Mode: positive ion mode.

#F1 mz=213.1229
137.0704; 33 [C7H9N2O+] | 135.0900; 20 |
123.0926; 31 | 122.0836; 25 [C7H10N2+•] |
109.0760; 13 [C6H9N2+] | 108.0679; 43 [C6H8N2+•] |
107.0599; 40 [C6H7N2+] | 95.0607; 39 [C5H7N2+] |
94.0528; 100 [C5H6N2+•] | 93.0454; 14 [C5H5N2+] |
68.0498; 26 [C4H6N+] | 67.0529; 18 |
66.0460; 14 | 57.0345; 16 |
56.0497; 27 [C3H6N+] | 55.0530; 14 [C4H7+] |
46.9958; 13 | 43.0164; 25
ID: Ion C10H17N2O3+, likely [M+H]+ of C10H16N2O3; structure open. tR 1.1 min.
Chance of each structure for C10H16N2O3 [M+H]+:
  methyl 2-hydroxy-3-methyl-3-(1-methylpyrazol-3-yl)butanoate, COC(=O)C(O)C(C)(C)c1ccn(C)n1, p=0.07
  CCOC(=O)N1CCC=C(C=NOC)C1, p=0.04
  something else, p=0.89

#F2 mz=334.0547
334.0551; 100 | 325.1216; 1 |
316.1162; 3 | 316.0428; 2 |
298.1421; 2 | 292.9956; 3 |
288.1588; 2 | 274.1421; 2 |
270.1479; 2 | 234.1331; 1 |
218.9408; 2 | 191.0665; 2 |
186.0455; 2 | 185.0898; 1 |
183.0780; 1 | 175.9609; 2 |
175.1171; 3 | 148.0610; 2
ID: Tentative composition C11H13KN5O5+. This ion alone may not settle the call. tR 1.1 min.

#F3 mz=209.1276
155.0683; 8 | 133.0734; 8 |
123.0909; 22 [C7H11N2+] | 121.0533; 15 |
112.0077; 10 | 111.0307; 6 |
103.0498; 5 [C3H7N2O2+] | 96.9368; 18 |
84.0448; 16 [C4H6NO+] | 83.0741; 8 |
82.0652; 27 [C5H8N+] | 59.0488; 8 [C3H7O+] |
56.0573; 7 | 54.0453; 7 |
45.0338; 100 [C2H5O+] | 43.0180; 49 [C2H3O+] |
42.0341; 31 [C2H4N+] | 41.0377; 16 [C3H5+]
ID: Ion formula C11H17N2O2+; adduct and structure open. A better scan would help confirm this. tR 1.5 min.

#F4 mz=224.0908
146.0618; 13 | 132.0781; 14 |
130.0669; 11 | 117.0584; 38 |
115.0537; 36 [C9H7+] | 110.0375; 9 |
109.0509; 9 | 108.0795; 10 [C7H10N+] |
105.0701; 100 [C8H9+] | 103.0539; 42 [C8H7+] |
98.0596; 10 [C5H8NO+] | 95.0607; 8 |
95.0338; 11 [C2H7O4+] | 91.0539; 64 [C7H7+] |
90.0479; 18 | 80.0500; 11 [C5H6N+] |
79.0547; 37 [C6H7+] | 77.0387; 38 [C6H5+]
ID: Ion C11H14NO4+, likely [M+H]+ of C11H13NO4; structure open. tR 1.6 min.

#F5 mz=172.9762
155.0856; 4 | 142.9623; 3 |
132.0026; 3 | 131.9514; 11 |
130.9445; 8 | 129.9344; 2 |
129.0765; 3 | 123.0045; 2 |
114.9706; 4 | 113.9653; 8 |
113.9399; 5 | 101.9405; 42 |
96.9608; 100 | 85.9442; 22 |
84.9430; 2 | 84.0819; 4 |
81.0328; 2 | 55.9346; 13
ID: Reads as inorganic or metal-containing ion. tR 1.7 min.

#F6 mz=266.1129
192.1103; 10 | 177.0902; 17 [C11H13O2+] |
174.1000; 9 | 148.0862; 9 [C8H10N3+] |
120.9740; 8 | 110.0594; 14 [C6H8NO+] |
106.0292; 13 [C6H4NO+] | 97.0764; 12 [C5H9N2+] |
95.0605; 43 [C5H7N2+] | 85.0832; 12 |
81.0335; 37 [C5H5O+] | 80.0497; 24 [C5H6N+] |
78.0338; 86 [C5H4N+] | 71.0487; 13 [C4H7O+] |
70.0655; 76 [C4H8N+] | 68.0499; 100 [C4H6N+] |
55.0271; 10 | 43.0544; 12 [C3H7+]
ID: Ion C12H16N3O4+, likely [M+H]+ of C12H15N3O4; structure open. tR 2.0 min.
Chance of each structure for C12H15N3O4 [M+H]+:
  CC#Cc1cn(C2CC(O)C(CO)O2)c(=O)nc1N, p=0.10
  something else, p=0.90

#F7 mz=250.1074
232.1328; 18 | 232.0754; 10 |
232.0065; 53 | 229.1357; 26 |
176.1074; 100 [C11H14NO+] | 167.0583; 44 [C8H9NO3+•] |
162.0529; 8 | 158.0956; 25 [C11H12N+] |
134.0959; 97 [C9H12N+] | 133.0914; 9 |
131.0499; 29 [C9H7O+] | 120.0406; 22 |
117.0711; 35 | 117.0563; 29 [C8H7N+•] |
110.0701; 28 | 83.0471; 40 |
59.0488; 59 [C3H7O+] | 43.0170; 46 [C2H3O+]
ID: Ion C13H16NO4+, likely [M+H]+ of C13H15NO4; structure open. A better scan would help confirm this. tR 2.0 min.

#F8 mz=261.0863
215.0765; 8 | 206.0391; 5 |
188.1335; 2 | 188.0692; 79 [C11H10NO2+] |
186.0970; 2 | 176.0708; 6 [C10H10NO2+] |
170.0603; 100 [C11H8NO+] | 158.1001; 3 |
153.0522; 4 | 151.0764; 7 |
145.0763; 7 [C9H9N2+] | 142.0665; 20 |
137.9608; 4 | 118.0636; 8 |
115.0542; 6 [C9H7+] | 97.0253; 5 |
90.0373; 6 | 74.0235; 31 [C2H4NO2+]
ID: [M+H]+ of C13H12N2O4; best candidate, uncertain: O=C(O)C1Cc2c([nH]c3ccccc23)C(C(=O)O)N1. tR 2.6 min.
Chance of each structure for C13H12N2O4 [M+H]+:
  O=C(O)C1Cc2c([nH]c3ccccc23)C(C(=O)O)N1, p=0.55
  something else, p=0.45

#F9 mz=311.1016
275.0790; 64 [C17H11N2O2+] | 265.1013; 38 |
257.0651; 26 | 249.0992; 63 |
248.0952; 45 [C16H12N2O+•] | 247.0840; 45 [C13H13NO4+•] |
234.0778; 27 [C15H10N2O+•] | 231.0912; 38 [C16H11N2+] |
230.0839; 21 [C16H10N2+•] | 221.1036; 28 |
220.0768; 41 | 219.0916; 100 [C15H11N2+] |
216.0670; 52 [C15H8N2+•] | 206.0832; 28 [C14H10N2+•] |
205.1372; 22 | 195.0562; 42 |
178.0645; 20 [C13H8N+] | 166.0992; 22
ID: Ion C17H15N2O4+, likely [M+H]+ of C17H14N2O4; structure open. tR 3.1 min.

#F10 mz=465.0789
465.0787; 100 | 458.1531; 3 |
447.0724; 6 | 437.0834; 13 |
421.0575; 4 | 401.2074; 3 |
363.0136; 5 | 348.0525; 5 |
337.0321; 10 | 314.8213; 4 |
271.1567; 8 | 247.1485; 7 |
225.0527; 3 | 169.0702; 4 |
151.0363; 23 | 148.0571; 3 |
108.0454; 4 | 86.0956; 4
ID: Precursor loses CO to 437.0834. By mass alone: 86.0956 C5H12N+. Commonly read as 86.0956 (leucine or isoleucine immonium), though other structures fit. tR 3.1 min.

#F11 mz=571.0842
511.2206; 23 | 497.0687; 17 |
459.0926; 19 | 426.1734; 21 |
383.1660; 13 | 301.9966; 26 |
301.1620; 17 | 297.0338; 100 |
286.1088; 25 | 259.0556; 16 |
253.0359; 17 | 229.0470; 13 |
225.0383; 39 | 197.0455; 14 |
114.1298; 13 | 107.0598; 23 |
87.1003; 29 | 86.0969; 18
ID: By mass alone: 107.0598 C6H7N2+, 86.0969 C5H12N+. Commonly read as 86.0969 (leucine or isoleucine immonium), though other structures fit. tR 3.3 min.

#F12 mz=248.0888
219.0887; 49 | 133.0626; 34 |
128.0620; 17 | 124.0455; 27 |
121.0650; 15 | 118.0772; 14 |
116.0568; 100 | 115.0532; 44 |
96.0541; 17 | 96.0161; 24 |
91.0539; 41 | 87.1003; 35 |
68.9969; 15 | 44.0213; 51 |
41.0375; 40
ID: By mass alone: 121.0650 C8H9O+, 115.0532 C9H7+, 91.0539 C7H7+, 41.0375 C3H5+. Commonly read as 91.0539 (benzyl or tropylium), though other structures fit. tR 3.4 min.

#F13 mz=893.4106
893.4091; 100 [C39H62N6NaO16+ (precursor)] | 781.3524; 7 |
721.3292; 7 | 715.5446; 8 |
610.2770; 8 | 609.2731; 71 |
591.2620; 53 | 497.2295; 5 |
479.2058; 11 | 436.1717; 5 |
420.1729; 6 | 325.1384; 14 |
308.1248; 8 | 307.1247; 96 |
307.0799; 7 | 290.1197; 9 |
265.1179; 4 | 236.1047; 4 [C14H15NNaO+]
ID: Ion C39H62N6NaO16+, likely [M+Na]+ of C39H62N6O16; structure open. tR 3.7 min.
Chance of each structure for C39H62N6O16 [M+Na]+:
  CC(=O)NC(CCCN(O)C(=O)C=C(C)CCOC(=O)C(CCCN(O)C(=O)C=C(C)CCOC(=O)C(CCCN(O)C(=O)C=C(C)CCO)NC(C)=O)NC(C)=O)C(=O)O (in silico), p=0.22
  something else, p=0.78

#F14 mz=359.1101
359.1066; 9 [C17H20NaO7+ (precursor)] | 343.1238; 3 |
341.0995; 100 [C17H18NaO6+] | 323.0891; 21 |
297.1064; 14 | 285.2733; 1 |
272.1248; 3 | 130.0639; 3 |
97.0286; 1 | 86.0997; 2 |
57.0703; 6 [C4H9+]
ID: Tentative composition C17H20NaO7+. tR 4.0 min.

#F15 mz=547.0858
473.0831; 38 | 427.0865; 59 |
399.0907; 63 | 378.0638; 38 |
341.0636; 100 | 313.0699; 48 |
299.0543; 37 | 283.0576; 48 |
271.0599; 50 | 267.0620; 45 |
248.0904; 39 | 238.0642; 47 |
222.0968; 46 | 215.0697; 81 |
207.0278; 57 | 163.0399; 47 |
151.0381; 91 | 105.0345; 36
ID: Precursor loses C2H2O3 to 473.0831. tR 4.2 min.

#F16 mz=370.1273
207.0635; 19 [C11H11O4+] | 195.0621; 7 |
193.0501; 6 [C10H9O4+] | 190.0884; 8 |
179.0693; 5 [C10H11O3+] | 161.0822; 7 |
160.0747; 5 [C10H10NO+] | 150.0910; 32 [C9H12NO+] |
147.0461; 5 | 137.0606; 19 |
135.0680; 10 [C8H9NO+•] | 109.0651; 11 [C7H9O+] |
107.0492; 100 [C7H7O+] | 96.0441; 6 [C5H6NO+] |
91.0555; 8 | 85.0515; 14 |
77.0386; 5 [C6H5+] | 56.0497; 10 [C3H6N+]
ID: Tentative composition C20H20NO6+. tR 4.4 min.

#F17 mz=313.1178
313.1163; 27 [C17H17N2O4+ (precursor)] | 295.1063; 23 [C17H15N2O3+] |
228.0855; 7 | 220.0579; 100 |
218.7970; 5 | 192.1859; 5 |
192.0651; 55 [C10H10NO3+] | 176.1141; 16 |
174.0543; 69 [C10H8NO2+] | 163.0853; 17 [C9H11N2O+] |
146.0612; 54 | 122.0607; 65 [C7H8NO+] |
120.0782; 12 | 119.9263; 4 |
105.0332; 73 [C7H5O+] | 94.0658; 38 [C6H8N+] |
70.0285; 28 [C3H4NO+] | 44.0121; 7 [CH2NO+]
ID: Ion C17H17N2O4+, likely [M+H]+ of C17H16N2O4; structure open. tR 5.1 min.
Chance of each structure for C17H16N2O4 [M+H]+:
  4-anilino-3-benzamido-4-oxobutanoic acid, O=C(O)CC(NC(=O)c1ccccc1)C(=O)Nc1ccccc1, p=0.10
  something else, p=0.90

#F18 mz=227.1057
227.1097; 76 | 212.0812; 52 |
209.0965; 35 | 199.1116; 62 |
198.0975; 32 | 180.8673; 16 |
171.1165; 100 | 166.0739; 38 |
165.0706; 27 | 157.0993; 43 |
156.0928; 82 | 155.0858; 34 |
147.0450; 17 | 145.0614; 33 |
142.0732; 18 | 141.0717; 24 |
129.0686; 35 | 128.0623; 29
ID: Tentative formulas, best first: C15H15O2+ 0.95. If C15H15O2+: main product ions: 209.0965 C15H13O+, 199.1116 C14H15O+, 171.1165 C13H15+, 155.0858 C12H11+, 129.0686 C10H9+. Precursor loses CO to 199.1116. tR 5.8 min.

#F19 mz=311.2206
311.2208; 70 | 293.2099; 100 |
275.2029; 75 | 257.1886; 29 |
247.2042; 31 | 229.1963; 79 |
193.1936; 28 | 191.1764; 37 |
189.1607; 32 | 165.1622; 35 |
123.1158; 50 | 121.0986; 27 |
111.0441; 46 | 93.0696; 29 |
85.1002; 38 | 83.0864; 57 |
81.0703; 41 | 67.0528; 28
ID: Ion formula C18H31O4+; adduct and structure open. tR 6.1 min.

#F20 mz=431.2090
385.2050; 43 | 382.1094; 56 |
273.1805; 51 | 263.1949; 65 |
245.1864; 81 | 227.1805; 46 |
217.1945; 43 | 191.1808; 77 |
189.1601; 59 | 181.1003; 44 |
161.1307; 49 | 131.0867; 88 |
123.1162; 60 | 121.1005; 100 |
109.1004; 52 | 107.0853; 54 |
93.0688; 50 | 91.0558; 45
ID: Precursor loses CH2O2 to 385.2050. By mass alone: 123.1162 C9H15+, 121.1005 C9H13+, 109.1004 C8H13+, 107.0853 C8H11+. tR 6.1 min.

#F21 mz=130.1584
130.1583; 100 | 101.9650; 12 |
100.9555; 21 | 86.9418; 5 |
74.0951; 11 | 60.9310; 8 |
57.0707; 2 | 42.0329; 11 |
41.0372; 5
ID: Ion formula C8H20N+; adduct and structure open. tR 13.4 min.

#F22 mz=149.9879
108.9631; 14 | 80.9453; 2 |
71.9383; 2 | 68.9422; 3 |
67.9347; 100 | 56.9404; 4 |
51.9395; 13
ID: Reads as inorganic or metal-containing ion. tR 13.5 min.

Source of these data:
Organism or sample type: Penicillium atrosanguineum
Mass spectrometer: 6545 Q-TOF LC/MS
Preparation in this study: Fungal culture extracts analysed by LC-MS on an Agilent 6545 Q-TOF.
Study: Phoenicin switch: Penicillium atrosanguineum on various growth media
